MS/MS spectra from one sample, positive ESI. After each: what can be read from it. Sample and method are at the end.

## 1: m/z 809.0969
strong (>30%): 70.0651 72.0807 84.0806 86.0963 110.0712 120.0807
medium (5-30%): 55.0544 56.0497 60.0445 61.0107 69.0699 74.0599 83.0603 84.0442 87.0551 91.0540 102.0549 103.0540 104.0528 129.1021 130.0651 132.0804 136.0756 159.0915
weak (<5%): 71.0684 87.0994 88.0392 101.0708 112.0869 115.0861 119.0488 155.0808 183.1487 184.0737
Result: By mass alone: 159.0915 C10H11N2+, 132.0804 C9H10N+, 130.0651 C9H8N+, 110.0712 C5H8N3+, 103.0540 C8H7+, 102.0549 C4H8NO2+, 91.0540 C7H7+, 87.0551 C3H7N2O+, 86.0963 C5H12N+, 84.0806 C5H10N+, 84.0442 C4H6NO+, 83.0603 C4H7N2+, 74.0599 C3H8NO+, 72.0807 C4H10N+, 70.0651 C4H8N+, 69.0699 C5H9+, 60.0445 C2H6NO+, 56.0497 C3H6N+, 55.0544 C4H7+. Possible markers: 110.0712 (histidine immonium), 84.0806 (lysine or pipecolate immonium), 84.0442 (glutamate or glutamine fragment). Eluted at 301 s.

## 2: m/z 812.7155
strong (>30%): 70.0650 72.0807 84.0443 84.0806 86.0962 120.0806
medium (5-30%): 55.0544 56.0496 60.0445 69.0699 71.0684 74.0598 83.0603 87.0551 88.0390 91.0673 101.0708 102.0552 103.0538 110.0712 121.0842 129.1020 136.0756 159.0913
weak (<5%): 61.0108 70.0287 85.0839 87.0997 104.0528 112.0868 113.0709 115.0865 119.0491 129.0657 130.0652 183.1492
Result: By mass alone: 159.0913 C10H11N2+, 110.0712 C5H8N3+, 103.0538 C8H7+, 102.0552 C4H8NO2+, 101.0708 C4H9N2O+, 88.0390 C3H6NO2+, 87.0551 C3H7N2O+, 86.0962 C5H12N+, 84.0806 C5H10N+, 84.0443 C4H6NO+, 83.0603 C4H7N2+, 74.0598 C3H8NO+, 72.0807 C4H10N+, 70.0650 C4H8N+, 69.0699 C5H9+, 60.0445 C2H6NO+, 56.0496 C3H6N+, 55.0544 C4H7+. Possible markers: 110.0712 (histidine immonium), 86.0962 (leucine or isoleucine immonium), 84.0806 (lysine or pipecolate immonium). Eluted at 301 s.

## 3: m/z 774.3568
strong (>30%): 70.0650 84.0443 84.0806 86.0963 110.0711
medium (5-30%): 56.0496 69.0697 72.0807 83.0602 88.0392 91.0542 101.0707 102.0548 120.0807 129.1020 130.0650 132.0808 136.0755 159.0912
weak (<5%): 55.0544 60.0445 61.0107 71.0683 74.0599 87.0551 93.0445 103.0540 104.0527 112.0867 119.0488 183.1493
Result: By mass alone: 159.0912 C10H11N2+, 132.0808 C9H10N+, 130.0650 C9H8N+, 110.0711 C5H8N3+, 102.0548 C4H8NO2+, 101.0707 C4H9N2O+, 91.0542 C7H7+, 88.0392 C3H6NO2+, 86.0963 C5H12N+, 84.0806 C5H10N+, 84.0443 C4H6NO+, 83.0602 C4H7N2+, 72.0807 C4H10N+, 70.0650 C4H8N+, 69.0697 C5H9+, 56.0496 C3H6N+. Possible markers: 110.0711 (histidine immonium), 86.0963 (leucine or isoleucine immonium), 84.0806 (lysine or pipecolate immonium). Eluted at 302 s.

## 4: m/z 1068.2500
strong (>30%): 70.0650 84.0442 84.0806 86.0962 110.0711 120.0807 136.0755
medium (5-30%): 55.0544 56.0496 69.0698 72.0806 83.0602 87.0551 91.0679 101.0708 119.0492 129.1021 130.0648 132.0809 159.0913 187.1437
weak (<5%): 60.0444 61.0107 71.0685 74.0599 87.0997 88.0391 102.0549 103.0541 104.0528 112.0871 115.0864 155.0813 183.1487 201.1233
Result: By mass alone: 159.0913 C10H11N2+, 132.0809 C9H10N+, 130.0648 C9H8N+, 110.0711 C5H8N3+, 101.0708 C4H9N2O+, 87.0551 C3H7N2O+, 86.0962 C5H12N+, 84.0806 C5H10N+, 84.0442 C4H6NO+, 83.0602 C4H7N2+, 72.0806 C4H10N+, 70.0650 C4H8N+, 69.0698 C5H9+, 56.0496 C3H6N+, 55.0544 C4H7+. Possible markers: 110.0711 (histidine immonium), 86.0962 (leucine or isoleucine immonium), 84.0806 (lysine or pipecolate immonium). Eluted at 302 s.

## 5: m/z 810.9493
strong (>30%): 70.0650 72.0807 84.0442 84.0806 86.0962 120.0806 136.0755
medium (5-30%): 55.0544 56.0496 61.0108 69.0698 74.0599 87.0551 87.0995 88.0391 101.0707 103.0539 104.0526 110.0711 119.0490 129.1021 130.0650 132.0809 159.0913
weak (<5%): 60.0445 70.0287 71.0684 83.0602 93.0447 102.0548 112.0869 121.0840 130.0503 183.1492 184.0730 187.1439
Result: By mass alone: 159.0913 C10H11N2+, 132.0809 C9H10N+, 130.0650 C9H8N+, 110.0711 C5H8N3+, 103.0539 C8H7+, 101.0707 C4H9N2O+, 88.0391 C3H6NO2+, 87.0551 C3H7N2O+, 86.0962 C5H12N+, 84.0806 C5H10N+, 84.0442 C4H6NO+, 74.0599 C3H8NO+, 72.0807 C4H10N+, 70.0650 C4H8N+, 69.0698 C5H9+, 56.0496 C3H6N+, 55.0544 C4H7+. Possible markers: 110.0711 (histidine immonium), 84.0806 (lysine or pipecolate immonium), 84.0442 (glutamate or glutamine fragment). Eluted at 302 s.

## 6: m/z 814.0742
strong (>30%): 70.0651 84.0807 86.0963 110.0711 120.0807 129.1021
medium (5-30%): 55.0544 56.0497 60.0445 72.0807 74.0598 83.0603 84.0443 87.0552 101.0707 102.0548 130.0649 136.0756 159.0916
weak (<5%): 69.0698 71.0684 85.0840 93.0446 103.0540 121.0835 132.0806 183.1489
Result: By mass alone: 159.0916 C10H11N2+, 130.0649 C9H8N+, 110.0711 C5H8N3+, 102.0548 C4H8NO2+, 101.0707 C4H9N2O+, 87.0552 C3H7N2O+, 86.0963 C5H12N+, 84.0807 C5H10N+, 84.0443 C4H6NO+, 83.0603 C4H7N2+, 74.0598 C3H8NO+, 72.0807 C4H10N+, 70.0651 C4H8N+, 60.0445 C2H6NO+, 56.0497 C3H6N+, 55.0544 C4H7+. Possible markers: 110.0711 (histidine immonium), 86.0963 (leucine or isoleucine immonium), 84.0807 (lysine or pipecolate immonium). Eluted at 303 s.

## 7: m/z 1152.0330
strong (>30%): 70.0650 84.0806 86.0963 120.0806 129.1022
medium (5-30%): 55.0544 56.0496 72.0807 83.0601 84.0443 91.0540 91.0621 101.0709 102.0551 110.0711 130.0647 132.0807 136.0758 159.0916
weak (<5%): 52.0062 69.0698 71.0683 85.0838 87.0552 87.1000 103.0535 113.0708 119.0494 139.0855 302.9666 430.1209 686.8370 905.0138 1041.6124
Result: By mass alone: 159.0916 C10H11N2+, 132.0807 C9H10N+, 130.0647 C9H8N+, 110.0711 C5H8N3+, 102.0551 C4H8NO2+, 101.0709 C4H9N2O+, 91.0540 C7H7+, 86.0963 C5H12N+, 84.0806 C5H10N+, 84.0443 C4H6NO+, 83.0601 C4H7N2+, 72.0807 C4H10N+, 70.0650 C4H8N+, 56.0496 C3H6N+, 55.0544 C4H7+. Possible markers: 110.0711 (histidine immonium), 86.0963 (leucine or isoleucine immonium), 84.0806 (lysine or pipecolate immonium). Eluted at 303 s.

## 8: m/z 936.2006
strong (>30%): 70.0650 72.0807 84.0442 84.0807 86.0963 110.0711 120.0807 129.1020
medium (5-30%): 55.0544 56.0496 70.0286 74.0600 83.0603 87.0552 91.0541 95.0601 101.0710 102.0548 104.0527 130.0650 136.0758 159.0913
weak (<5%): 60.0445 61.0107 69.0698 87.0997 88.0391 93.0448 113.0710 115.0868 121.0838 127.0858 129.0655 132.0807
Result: By mass alone: 159.0913 C10H11N2+, 130.0650 C9H8N+, 110.0711 C5H8N3+, 102.0548 C4H8NO2+, 101.0710 C4H9N2O+, 95.0601 C5H7N2+, 91.0541 C7H7+, 87.0552 C3H7N2O+, 86.0963 C5H12N+, 84.0807 C5H10N+, 84.0442 C4H6NO+, 83.0603 C4H7N2+, 74.0600 C3H8NO+, 72.0807 C4H10N+, 70.0650 C4H8N+, 70.0286 C3H4NO+, 56.0496 C3H6N+, 55.0544 C4H7+. Possible markers: 110.0711 (histidine immonium), 86.0963 (leucine or isoleucine immonium), 84.0807 (lysine or pipecolate immonium). Eluted at 303 s.

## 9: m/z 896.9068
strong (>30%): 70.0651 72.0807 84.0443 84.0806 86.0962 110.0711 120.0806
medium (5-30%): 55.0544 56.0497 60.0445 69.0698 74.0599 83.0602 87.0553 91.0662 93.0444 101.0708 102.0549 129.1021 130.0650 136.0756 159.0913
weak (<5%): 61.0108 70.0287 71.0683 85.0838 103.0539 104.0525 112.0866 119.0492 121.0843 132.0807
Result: By mass alone: 159.0913 C10H11N2+, 130.0650 C9H8N+, 110.0711 C5H8N3+, 102.0549 C4H8NO2+, 101.0708 C4H9N2O+, 93.0444 C5H5N2+, 87.0553 C3H7N2O+, 86.0962 C5H12N+, 84.0806 C5H10N+, 84.0443 C4H6NO+, 83.0602 C4H7N2+, 74.0599 C3H8NO+, 72.0807 C4H10N+, 70.0651 C4H8N+, 69.0698 C5H9+, 60.0445 C2H6NO+, 56.0497 C3H6N+, 55.0544 C4H7+. Possible markers: 110.0711 (histidine immonium), 86.0962 (leucine or isoleucine immonium), 84.0806 (lysine or pipecolate immonium). Eluted at 304 s.

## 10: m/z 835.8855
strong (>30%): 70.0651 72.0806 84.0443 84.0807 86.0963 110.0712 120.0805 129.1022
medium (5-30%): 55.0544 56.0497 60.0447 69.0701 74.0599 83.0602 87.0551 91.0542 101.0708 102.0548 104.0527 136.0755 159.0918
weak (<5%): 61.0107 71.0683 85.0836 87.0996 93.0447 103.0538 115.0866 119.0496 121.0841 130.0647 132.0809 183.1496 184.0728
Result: By mass alone: 159.0918 C10H11N2+, 110.0712 C5H8N3+, 102.0548 C4H8NO2+, 101.0708 C4H9N2O+, 91.0542 C7H7+, 87.0551 C3H7N2O+, 86.0963 C5H12N+, 84.0807 C5H10N+, 84.0443 C4H6NO+, 83.0602 C4H7N2+, 74.0599 C3H8NO+, 72.0806 C4H10N+, 70.0651 C4H8N+, 69.0701 C5H9+, 60.0447 C2H6NO+, 56.0497 C3H6N+, 55.0544 C4H7+. Possible markers: 110.0712 (histidine immonium), 84.0807 (lysine or pipecolate immonium), 84.0443 (glutamate or glutamine fragment). Eluted at 304 s.

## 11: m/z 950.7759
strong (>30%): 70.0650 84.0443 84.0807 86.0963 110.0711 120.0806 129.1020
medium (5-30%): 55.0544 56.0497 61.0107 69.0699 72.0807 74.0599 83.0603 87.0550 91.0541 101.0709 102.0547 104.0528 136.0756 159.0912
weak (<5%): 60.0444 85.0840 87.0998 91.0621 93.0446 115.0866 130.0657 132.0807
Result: By mass alone: 159.0912 C10H11N2+, 110.0711 C5H8N3+, 102.0547 C4H8NO2+, 101.0709 C4H9N2O+, 91.0541 C7H7+, 87.0550 C3H7N2O+, 86.0963 C5H12N+, 84.0807 C5H10N+, 84.0443 C4H6NO+, 83.0603 C4H7N2+, 74.0599 C3H8NO+, 72.0807 C4H10N+, 70.0650 C4H8N+, 69.0699 C5H9+, 56.0497 C3H6N+, 55.0544 C4H7+. Possible markers: 110.0711 (histidine immonium), 86.0963 (leucine or isoleucine immonium), 84.0807 (lysine or pipecolate immonium). Eluted at 305 s.

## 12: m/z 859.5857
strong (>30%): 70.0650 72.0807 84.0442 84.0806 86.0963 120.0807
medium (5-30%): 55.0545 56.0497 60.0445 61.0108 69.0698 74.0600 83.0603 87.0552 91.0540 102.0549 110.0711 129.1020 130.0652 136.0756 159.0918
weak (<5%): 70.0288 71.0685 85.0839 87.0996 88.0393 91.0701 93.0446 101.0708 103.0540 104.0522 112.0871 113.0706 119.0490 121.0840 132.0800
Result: By mass alone: 159.0918 C10H11N2+, 130.0652 C9H8N+, 110.0711 C5H8N3+, 102.0549 C4H8NO2+, 91.0540 C7H7+, 87.0552 C3H7N2O+, 86.0963 C5H12N+, 84.0806 C5H10N+, 84.0442 C4H6NO+, 83.0603 C4H7N2+, 74.0600 C3H8NO+, 72.0807 C4H10N+, 70.0650 C4H8N+, 69.0698 C5H9+, 60.0445 C2H6NO+, 56.0497 C3H6N+, 55.0545 C4H7+. Possible markers: 110.0711 (histidine immonium), 86.0963 (leucine or isoleucine immonium), 84.0806 (lysine or pipecolate immonium). Eluted at 305 s.

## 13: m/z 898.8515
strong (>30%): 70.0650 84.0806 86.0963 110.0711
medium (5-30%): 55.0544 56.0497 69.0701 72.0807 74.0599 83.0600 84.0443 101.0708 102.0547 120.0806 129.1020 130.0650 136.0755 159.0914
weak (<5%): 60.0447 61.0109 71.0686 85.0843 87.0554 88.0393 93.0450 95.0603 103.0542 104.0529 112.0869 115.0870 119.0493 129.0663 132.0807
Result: By mass alone: 159.0914 C10H11N2+, 130.0650 C9H8N+, 110.0711 C5H8N3+, 102.0547 C4H8NO2+, 101.0708 C4H9N2O+, 86.0963 C5H12N+, 84.0806 C5H10N+, 84.0443 C4H6NO+, 83.0600 C4H7N2+, 74.0599 C3H8NO+, 72.0807 C4H10N+, 70.0650 C4H8N+, 69.0701 C5H9+, 56.0497 C3H6N+, 55.0544 C4H7+. Possible markers: 110.0711 (histidine immonium), 86.0963 (leucine or isoleucine immonium), 84.0806 (lysine or pipecolate immonium). Eluted at 306 s.

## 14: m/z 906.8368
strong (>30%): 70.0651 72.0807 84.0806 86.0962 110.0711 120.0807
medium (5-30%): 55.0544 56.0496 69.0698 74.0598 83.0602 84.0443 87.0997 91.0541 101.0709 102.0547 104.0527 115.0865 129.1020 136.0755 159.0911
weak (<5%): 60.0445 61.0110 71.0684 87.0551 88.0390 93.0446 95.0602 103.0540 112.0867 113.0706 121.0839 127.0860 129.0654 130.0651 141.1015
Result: By mass alone: 159.0911 C10H11N2+, 115.0865 C5H11N2O+, 110.0711 C5H8N3+, 102.0547 C4H8NO2+, 101.0709 C4H9N2O+, 91.0541 C7H7+, 86.0962 C5H12N+, 84.0806 C5H10N+, 84.0443 C4H6NO+, 83.0602 C4H7N2+, 74.0598 C3H8NO+, 72.0807 C4H10N+, 70.0651 C4H8N+, 69.0698 C5H9+, 56.0496 C3H6N+, 55.0544 C4H7+. Possible markers: 110.0711 (histidine immonium), 86.0962 (leucine or isoleucine immonium), 84.0806 (lysine or pipecolate immonium). Eluted at 306 s.

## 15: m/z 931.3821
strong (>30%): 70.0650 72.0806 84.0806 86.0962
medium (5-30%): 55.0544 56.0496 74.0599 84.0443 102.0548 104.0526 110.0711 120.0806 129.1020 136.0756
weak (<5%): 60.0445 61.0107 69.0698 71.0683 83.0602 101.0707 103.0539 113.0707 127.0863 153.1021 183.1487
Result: By mass alone: 110.0711 C5H8N3+, 102.0548 C4H8NO2+, 86.0962 C5H12N+, 84.0806 C5H10N+, 84.0443 C4H6NO+, 74.0599 C3H8NO+, 72.0806 C4H10N+, 70.0650 C4H8N+, 56.0496 C3H6N+, 55.0544 C4H7+. Possible markers: 110.0711 (histidine immonium), 86.0962 (leucine or isoleucine immonium), 84.0806 (lysine or pipecolate immonium). Eluted at 306 s.

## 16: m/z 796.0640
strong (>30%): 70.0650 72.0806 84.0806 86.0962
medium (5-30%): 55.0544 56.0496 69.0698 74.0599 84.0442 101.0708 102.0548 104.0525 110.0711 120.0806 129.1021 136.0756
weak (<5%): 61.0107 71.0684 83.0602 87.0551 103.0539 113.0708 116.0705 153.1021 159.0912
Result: By mass alone: 110.0711 C5H8N3+, 102.0548 C4H8NO2+, 101.0708 C4H9N2O+, 86.0962 C5H12N+, 84.0806 C5H10N+, 84.0442 C4H6NO+, 74.0599 C3H8NO+, 72.0806 C4H10N+, 70.0650 C4H8N+, 69.0698 C5H9+, 56.0496 C3H6N+, 55.0544 C4H7+. Possible markers: 110.0711 (histidine immonium), 86.0962 (leucine or isoleucine immonium), 84.0806 (lysine or pipecolate immonium). Eluted at 307 s.

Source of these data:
Sample origin: Mus musculus
Acquired on: Q Exactive
Material: liver
Extract: 70% methanol
Study: BAAT knockout mouse metabolome
Accession: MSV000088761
